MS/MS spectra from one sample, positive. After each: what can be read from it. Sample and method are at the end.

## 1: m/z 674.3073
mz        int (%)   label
72.0810   3
89.0386   2
112.1120  3
117.0335  8         C8H5O+
129.1387  2
145.0284  49        C9H5O2+
149.0596  3
177.0546  100       C10H9O3+
233.1288  4
234.1125  47        C13H16NO3+
247.1441  4
248.1279  4         C14H18NO3+
305.1851  14        C17H25N2O3+
322.2124  13        C17H28N3O3+
480.2491  38        C27H34N3O5+
498.2598  65        C27H36N3O6+
Interpretation: Tentatively N(1),N(5),N(10)-triferuloyl spermidine, COc1cc(C=CC(=O)NCCCCN(CCCNC(=O)C=Cc2ccc(O)c(OC)c2)C(=O)C=Cc2ccc(O)c(OC)c2)ccc1O (C37H43N3O9, [M+H]+). RT = 578 s.
Candidates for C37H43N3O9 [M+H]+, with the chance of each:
N(1),N(5),N(10)-triferuloyl spermidine, COc1cc(C=CC(=O)NCCCCN(CCCNC(=O)C=Cc2ccc(O)c(OC)c2)C(=O)C=Cc2ccc(O)c(OC)c2)ccc1O (0.54)
COc1cc(C=CC(=O)C(CCCNCCCN)N(C(=O)C=Cc2ccc(O)c(OC)c2)C(=O)C=Cc2ccc(O)c(OC)c2)ccc1O (0.04)
something else (0.42)

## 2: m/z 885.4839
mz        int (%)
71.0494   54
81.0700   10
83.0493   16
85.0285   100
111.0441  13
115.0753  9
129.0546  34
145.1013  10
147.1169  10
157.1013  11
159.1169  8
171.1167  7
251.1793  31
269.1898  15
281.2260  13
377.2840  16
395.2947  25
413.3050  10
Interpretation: Fragments with one fitting formula: 171.1167 C13H15+, 159.1169 C12H15+, 157.1013 C12H13+, 147.1169 C11H15+, 145.1013 C11H13+, 129.0546 C6H9O3+, 115.0753 C6H11O2+, 111.0441 C6H7O2+, 85.0285 C4H5O2+, 83.0493 C5H7O+, 81.0700 C6H9+, 71.0494 C4H7O+. RT = 606 s

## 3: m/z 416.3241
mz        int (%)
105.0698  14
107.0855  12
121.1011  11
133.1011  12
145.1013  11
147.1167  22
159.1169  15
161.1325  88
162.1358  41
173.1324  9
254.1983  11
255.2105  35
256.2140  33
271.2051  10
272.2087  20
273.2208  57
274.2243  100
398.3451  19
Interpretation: C27H43O3+; most likely C27H42O3 as [M+H]+. No structure assigned. What was isolated is the M+1 isotope of that ion. RT = 608 s

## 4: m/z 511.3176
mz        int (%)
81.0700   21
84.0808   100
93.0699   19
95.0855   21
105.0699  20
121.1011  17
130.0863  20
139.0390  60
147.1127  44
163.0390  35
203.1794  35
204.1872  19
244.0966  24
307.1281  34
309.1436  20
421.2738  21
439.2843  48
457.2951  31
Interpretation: Candidate ion formulas, none certain: C30H43N2O5+ (score 0.12, explains 100%). Fragments with one fitting formula: 147.1127 C6H15N2O2+, 139.0390 C7H7O3+, 130.0863 C6H12NO2+, 121.1011 C9H13+, 105.0699 C8H9+, 95.0855 C7H11+, 93.0699 C7H9+, 84.0808 C5H10N+, 81.0700 C6H9+. Commonly read as 84.0808 (lysine or pipecolate immonium), though other structures fit. RT = 609 s

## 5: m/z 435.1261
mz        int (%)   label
70.0735   7
81.0701   8         C6H9+
97.0648   7         C6H9O+
105.0699  5         C8H9+
107.0855  7         C8H11+
145.1013  6         C11H13+
147.1168  6         C11H15+
159.1172  6         C12H15+
254.1987  6
271.2052  6
272.2087  13
284.2452  5
302.2553  5
349.1261  9         C18H28Cl3+ (C3H2O3 lost)
391.1364  51        C20H30Cl3O+ (CO2 lost)
398.3135  39
399.3167  10
435.1262  100       C21H30Cl3O3+ (precursor)
Interpretation: C21H30Cl3O3+; most likely C21H29Cl3O3 as [M+H]+. No structure assigned. RT = 612 s.
Candidates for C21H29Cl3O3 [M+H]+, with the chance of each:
Cloxotestosterone, CC12CCC(=O)C=C1CCC1C2CCC2(C)C(OC(O)C(Cl)(Cl)Cl)CCC12 (0.46)
CCC12CCC3C4CCC(=O)C=C4CCC3C1CCC2OC(O)C(Cl)(Cl)Cl (0.04)
something else (0.50)

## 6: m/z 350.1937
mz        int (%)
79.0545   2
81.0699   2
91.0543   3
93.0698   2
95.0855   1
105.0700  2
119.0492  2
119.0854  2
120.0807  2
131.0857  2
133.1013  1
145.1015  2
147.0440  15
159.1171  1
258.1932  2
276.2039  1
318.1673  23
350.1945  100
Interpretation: Precursor loses CH4O to 318.1673. Fragments with one fitting formula: 159.1171 C12H15+, 145.1015 C11H13+, 133.1013 C10H13+, 131.0857 C10H11+, 120.0807 C8H10N+, 119.0854 C9H11+, 105.0700 C8H9+, 95.0855 C7H11+, 93.0698 C7H9+, 91.0543 C7H7+, 81.0699 C6H9+, 79.0545 C6H7+. RT = 621 s

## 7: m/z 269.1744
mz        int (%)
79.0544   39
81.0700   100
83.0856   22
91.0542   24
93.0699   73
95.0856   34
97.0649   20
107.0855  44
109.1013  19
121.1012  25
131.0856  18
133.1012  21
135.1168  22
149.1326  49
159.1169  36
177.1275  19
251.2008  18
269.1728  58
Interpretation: Candidate ion formulas, none certain: C15H25O4+ (score 0.84, explains 96%). Assuming C15H25O4+: main product ions: 177.1275 C12H17O+, 159.1169 C12H15+, 149.1326 C11H17+, 135.1168 C10H15+, 133.1012 C10H13+, 131.0856 C10H11+, 121.1012 C9H13+, 109.1013 C8H13+, 107.0855 C8H11+, 97.0649 C6H9O+, 95.0856 C7H11+, 93.0699 C7H9+, 91.0542 C7H7+, 83.0856 C6H11+, 81.0700 C6H9+, 79.0544 C6H7+. RT = 635 s

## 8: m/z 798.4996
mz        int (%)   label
81.0700   8         C6H9+
85.0285   100       C4H5O2+
95.0855   16        C7H11+
97.0284   32        C5H5O2+
109.0285  10        C6H5O2+
109.1012  13        C8H13+
121.1012  8         C9H13+
123.1167  7         C9H15+
127.0390  33        C6H7O3+
145.0496  49        C6H9O4+
163.0601  11        C6H11O5+
189.1637  12        C14H21+
191.1794  12        C14H23+
203.1795  15        C15H23+
393.3519  13        C29H45+
411.3622  27        C29H47O+
439.3571  21        C30H47O2+
457.3677  21        C30H49O3+
Interpretation: [M+NH4]+ of C42H68O13; a weak lead is CC1(C)CCC2(C(=O)O)CCC3(C)C(=CCC4C5(C)CCC(OC6OC(COC7OC(CO)C(O)C(O)C7O)C(O)C(O)C6O)C(C)(C)C5CCC43C)C2C1 or something close to it. Likely class: Prenol lipids. RT = 648 s.
Candidates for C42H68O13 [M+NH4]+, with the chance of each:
CC1(C)CCC2(C(=O)O)CCC3(C)C(=CCC4C5(C)CCC(OC6OC(CO)C(OC7OC(CO)C(O)C(O)C7O)C(O)C6O)C(C)(C)C5CCC43C)C2C1 (0.05)
Acutoside a, CC1(C)CCC2(C(=O)O)CCC3(C)C(=CCC4C5(C)CCC(OC6OC(CO)C(O)C(O)C6OC6OC(CO)C(O)C(O)C6O)C(C)(C)C5CCC43C)C2C1 (0.05)
CC1(C)CCC2(C(=O)OC3OC(COC4OC(CO)C(O)C(O)C4O)C(O)C(O)C3O)CCC3(C)C(=CCC4C5(C)CCC(O)C(C)(C)C5CCC43C)C2C1 (0.05)
CC1(C)CCC2(C(=O)O)CCC3(C)C(=CCC4C5(C)CCC(OC6OC(COC7OC(CO)C(O)C(O)C7O)C(O)C(O)C6O)C(C)(C)C5CCC43C)C2C1 (0.03)
something else (0.82)

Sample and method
Sample origin: Solanum lycopersicum
Acquired on: Q Exactive
Method: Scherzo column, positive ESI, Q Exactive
Material: Leaves
Extract: methanol-water (1:1)
Title: Tomato Endophyte Positive Mode
